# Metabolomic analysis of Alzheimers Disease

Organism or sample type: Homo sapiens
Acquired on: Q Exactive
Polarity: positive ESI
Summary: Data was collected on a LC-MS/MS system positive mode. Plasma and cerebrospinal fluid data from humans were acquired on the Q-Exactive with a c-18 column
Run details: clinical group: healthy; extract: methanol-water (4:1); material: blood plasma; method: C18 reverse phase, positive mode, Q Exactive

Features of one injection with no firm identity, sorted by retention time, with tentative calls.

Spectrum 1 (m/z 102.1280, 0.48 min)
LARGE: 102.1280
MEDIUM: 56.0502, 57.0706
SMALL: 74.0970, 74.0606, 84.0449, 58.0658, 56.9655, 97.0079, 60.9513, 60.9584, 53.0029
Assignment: Best ion formula, uncertain: C6H16N+.

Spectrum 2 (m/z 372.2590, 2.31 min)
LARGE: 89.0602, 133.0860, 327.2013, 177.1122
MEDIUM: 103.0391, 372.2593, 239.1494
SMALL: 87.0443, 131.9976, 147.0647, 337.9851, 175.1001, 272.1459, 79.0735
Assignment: C16H38NO8+; most likely C16H34O8 as [M+NH4]+. No structure assigned. Class: Organooxygen compounds.
Peaks: 87.0443 C4H7O2+; 89.0602 C4H9O2+; 103.0391 C4H7O3+; 133.0860 C6H13O3+; 177.1122 C8H17O4+ loss of C8H21NO4; 239.1494 C10H23O6+ loss of C6H15NO2; 327.2013 C14H31O8+ loss of C2H7N; 372.2593 C16H38NO8+ (precursor)
Ranked candidates for C16H34O8 [M+NH4]+: CCOCCOCCOCCOCCOCCOCCOCCO (30%); CCC(O)COCCOCCOCCOCCOCCOCCO (5%); none of these (65%)

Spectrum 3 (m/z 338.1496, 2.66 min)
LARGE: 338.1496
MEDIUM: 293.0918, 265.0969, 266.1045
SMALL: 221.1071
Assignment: [M+H]+ of C19H19N3O3, probably Zolpidem carboxylic acid, Cc1ccc2nc(-c3ccc(C(=O)O)cc3)c(CC(=O)N(C)C)n2c1. Class: Azoles.
Peaks: 221.1071 C15H13N2+ loss of C4H7NO3; 265.0969 C16H13N2O2+ loss of C3H7NO; 293.0918 C17H13N2O3+ loss of C2H7N; 338.1496 C19H20N3O3+ (precursor)
Ranked candidates for C19H19N3O3 [M+H]+: Zolpidem carboxylic acid, Cc1ccc2nc(-c3ccc(C(=O)O)cc3)c(CC(=O)N(C)C)n2c1 (86%); Cc1ccc(-c2nc3ccc(C(=O)O)cn3c2CC(=O)N(C)C)cc1 (9%); none of these (5%)

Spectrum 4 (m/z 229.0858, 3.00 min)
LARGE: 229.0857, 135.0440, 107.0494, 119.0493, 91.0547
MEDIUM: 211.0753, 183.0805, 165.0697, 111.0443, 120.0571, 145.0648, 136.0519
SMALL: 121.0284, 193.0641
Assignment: [M+H]+ of C14H12O3, probably O=C1C=C(C=Cc2ccc(O)cc2)C=C(O)C1. Class: Stilbenes.
Peaks: 91.0547 C7H7+ benzyl/tropylium; 107.0494 C7H7O+ loss of C7H6O2; 111.0443 C6H7O2+ loss of C8H6O; 119.0493 C8H7O+ loss of C6H6O2; 121.0284 C7H5O2+ loss of C7H8O; 135.0440 C8H7O2+ loss of C6H6O; 145.0648 C10H9O+ loss of C4H4O2; 165.0697 C13H9+ loss of CH2O2 + H2O; 183.0805 C13H11O+ loss of CH2O2; 211.0753 C14H11O2+ loss of H2O; 229.0857 C14H13O3+ (precursor)
Ranked candidates for C14H12O3 [M+H]+: O=C1C=C(C=Cc2ccc(O)cc2)C=C(O)C1 (75%); none of these (25%)

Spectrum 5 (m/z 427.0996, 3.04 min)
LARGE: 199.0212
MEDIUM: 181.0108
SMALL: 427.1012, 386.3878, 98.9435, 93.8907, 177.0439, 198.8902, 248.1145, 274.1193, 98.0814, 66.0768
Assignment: C20H20NaO9+; most likely C20H20O9 as [M+Na]+. No structure assigned.
Peaks: 181.0108 C6H6NaO5+; 199.0212 C6H8NaO6+; 427.1012 C20H20NaO9+ (precursor)

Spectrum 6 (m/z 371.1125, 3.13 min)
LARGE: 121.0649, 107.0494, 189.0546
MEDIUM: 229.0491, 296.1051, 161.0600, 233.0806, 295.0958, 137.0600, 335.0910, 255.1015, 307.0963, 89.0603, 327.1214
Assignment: Best ion formula, uncertain: C20H19O7+.
Peaks: 89.0603 C4H9O2+; 107.0494 C7H7O+; 121.0649 C8H9O+; 137.0600 C8H9O2+; 161.0600 C10H9O2+; 189.0546 C11H9O3+ loss of C9H10O4; 233.0806 C13H13O4+ loss of C7H6O3; 255.1015 C16H15O3+ loss of C4H4O4; 296.1051 C18H16O4+•; 307.0963 C19H15O4+ loss of CH2O2 + H2O

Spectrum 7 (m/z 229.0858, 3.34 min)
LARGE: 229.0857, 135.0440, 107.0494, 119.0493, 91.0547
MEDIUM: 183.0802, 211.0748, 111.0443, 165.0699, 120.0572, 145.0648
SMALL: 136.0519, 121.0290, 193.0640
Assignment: [M+H]+ of C14H12O3, probably O=C1C=C(C=Cc2ccc(O)cc2)C=C(O)C1. Class: Stilbenes.
Peaks: 91.0547 C7H7+ benzyl/tropylium; 107.0494 C7H7O+ loss of C7H6O2; 111.0443 C6H7O2+ loss of C8H6O; 119.0493 C8H7O+ loss of C6H6O2; 121.0290 C7H5O2+ loss of C7H8O; 135.0440 C8H7O2+ loss of C6H6O; 145.0648 C10H9O+ loss of C4H4O2; 165.0699 C13H9+ loss of CH2O2 + H2O; 183.0802 C13H11O+ loss of CH2O2; 229.0857 C14H13O3+ (precursor)
Ranked candidates for C14H12O3 [M+H]+: O=C1C=C(C=Cc2ccc(O)cc2)C=C(O)C1 (75%); none of these (25%)

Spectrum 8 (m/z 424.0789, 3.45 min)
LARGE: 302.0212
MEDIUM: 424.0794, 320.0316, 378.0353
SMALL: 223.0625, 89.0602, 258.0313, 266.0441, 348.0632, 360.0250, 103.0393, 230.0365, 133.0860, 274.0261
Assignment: Tentatively CCOC(=O)c1c(COCC(=O)O)nc(CO)c(C(=O)O)c1-c1ccccc1Cl or a related isomer (C19H18ClNO8, [M+H]+). Class: Benzene and substituted derivatives.
Peaks: 89.0602 C4H9O2+; 302.0212 C15H9ClNO4+ loss of C4H10O4; 424.0794 C19H19ClNO8+ (precursor)
Ranked candidates for C19H18ClNO8 [M+H]+: CCOC(=O)c1c(COCC(=O)O)nc(CO)c(C(=O)O)c1-c1ccccc1Cl (27%); CCOC(=O)c1c(COCC(=O)O)nc(C)c(C(=O)O)c1-c1c(O)cccc1Cl (in silico) (4%); none of these (69%)

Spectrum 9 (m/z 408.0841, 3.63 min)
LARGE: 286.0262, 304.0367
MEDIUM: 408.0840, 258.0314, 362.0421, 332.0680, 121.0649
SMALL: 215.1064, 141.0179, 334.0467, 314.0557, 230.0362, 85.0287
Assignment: Ion formula C19H19ClNO7+; adduct and structure open.

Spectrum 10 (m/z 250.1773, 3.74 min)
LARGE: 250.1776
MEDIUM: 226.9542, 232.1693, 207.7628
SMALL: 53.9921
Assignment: Reads as inorganic or metal-containing ion. This scan alone may not settle the call.

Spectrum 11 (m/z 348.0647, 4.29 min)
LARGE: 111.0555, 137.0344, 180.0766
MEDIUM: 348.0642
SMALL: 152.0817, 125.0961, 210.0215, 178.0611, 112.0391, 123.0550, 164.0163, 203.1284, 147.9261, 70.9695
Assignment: Tentatively 5'-Hydroxypiroxicam, CN1C(C(=O)Nc2ccc(O)cn2)=C(O)c2ccccc2S1(=O)=O (C15H13N3O5S, [M+H]+). Class: Benzothiazines.
Peaks: 111.0555 C5H7N2O+; 137.0344 C6H5N2O2+; 180.0766 C8H10N3O2+ loss of C7H4O3S; 348.0642 C15H14N3O5S+ (precursor)
Ranked candidates for C15H13N3O5S [M+H]+: 5'-Hydroxypiroxicam, CN1C(C(=O)Nc2ccc(O)cn2)=C(O)c2ccccc2S1(=O)=O (56%); CN1C(C(=O)Nc2ncccc2O)=C(O)c2ccccc2S1(=O)=O (19%); CN1C(C(=O)N=c2ccccn2O)=C(O)c2ccccc2S1(=O)=O (6%); CN1C(C(=O)Nc2cc(=O)cc[nH]2)=C(O)c2ccccc2S1(=O)=O (4%); none of these (15%)

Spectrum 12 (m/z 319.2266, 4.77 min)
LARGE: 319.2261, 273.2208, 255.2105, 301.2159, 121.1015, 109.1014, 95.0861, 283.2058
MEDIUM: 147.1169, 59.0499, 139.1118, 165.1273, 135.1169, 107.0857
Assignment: C20H31O3+; most likely C20H30O3 as [M+H]+. No structure assigned. Class: Prenol lipids.
Peaks: 59.0499 C3H7O+; 95.0861 C7H11+; 107.0857 C8H11+; 109.1014 C8H13+; 121.1015 C9H13+ loss of C11H18O3; 135.1169 C10H15+ loss of C10H16O3; 139.1118 C9H15O+ loss of C11H16O2; 147.1169 C11H15+ loss of C9H16O3; 165.1273 C11H17O+ loss of C9H14O2; 255.2105 C19H27+ loss of CH2O2 + H2O; 283.2058 C20H27O+ loss of 2 H2O; 319.2261 C20H31O3+ (precursor)
Ranked candidates: Isosteviol, CC12CCC3C(CCC4C(C)(C(=O)O)CCCC34C)(CC1=O)C2 as [M+H]+ (23%); Steviol, C=C1CC23CCC4C(C)(C(=O)O)CCCC4(C)C2CCC1(O)C3 as [M+H]+ (12%); C=C1CCC2C(C)(C(=O)O)CCCC2(C)C1CCC(=CCO)CO as [M+H-H2O]+ (8%); none of these (57%)

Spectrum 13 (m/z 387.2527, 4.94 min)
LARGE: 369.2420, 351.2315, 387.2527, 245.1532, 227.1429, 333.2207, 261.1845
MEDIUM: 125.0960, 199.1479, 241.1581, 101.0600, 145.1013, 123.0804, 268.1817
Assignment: Ion formula C24H35O4+; adduct and structure open. Class: Steroids and steroid derivatives.
Peaks: 101.0600 C5H9O2+; 123.0804 C8H11O+; 125.0960 C8H13O+; 145.1013 C11H13+; 199.1479 C15H19+ loss of C9H16O4; 227.1429 C16H19O+ loss of C8H16O3; 245.1532 C16H21O2+ loss of C8H14O2; 261.1845 C17H25O2+ loss of C7H10O2; 387.2527 C24H35O4+ (precursor)
Ranked candidates: 12alpha-hydroxy-3-oxochola-4,6-dien-24-oate, CC(CCC(=O)O)C1CCC2C3C=CC4=CC(=O)CCC4(C)C3CC(O)C12C as [M+H]+ (21%); 7alpha,12alpha-dihydroxy-3-oxochol-4-en-24-oate, CC(CCC(=O)O)C1CCC2C3C(O)CC4=CC(=O)CCC4(C)C3CC(O)C12C as [M+H-H2O]+ (3%); none of these (76%)

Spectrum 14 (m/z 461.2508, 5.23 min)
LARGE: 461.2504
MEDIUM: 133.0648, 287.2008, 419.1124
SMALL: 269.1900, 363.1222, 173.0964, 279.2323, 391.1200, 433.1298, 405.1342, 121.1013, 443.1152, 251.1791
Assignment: Best ion formula, uncertain: C24H38NaO7+. This ion alone may not settle the call.
Peaks: 121.1013 C9H13+; 133.0648 C9H9O+; 173.0964 C12H13O+; 251.1791 C19H23+; 269.1900 C19H25O+ loss of C5H13NaO6; 279.2323 C18H31O2+ loss of C6H7NaO5; 287.2008 C19H27O2+ loss of C5H11NaO5; 461.2504 C24H38NaO7+ (precursor)

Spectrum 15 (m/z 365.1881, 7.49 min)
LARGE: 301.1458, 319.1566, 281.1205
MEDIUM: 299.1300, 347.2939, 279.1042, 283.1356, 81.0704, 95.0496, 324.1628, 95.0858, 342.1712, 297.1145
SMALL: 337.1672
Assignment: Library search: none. No formula scored well. By mass alone: 95.0858 C7H11+, 95.0496 C6H7O+, 81.0704 C6H9+.
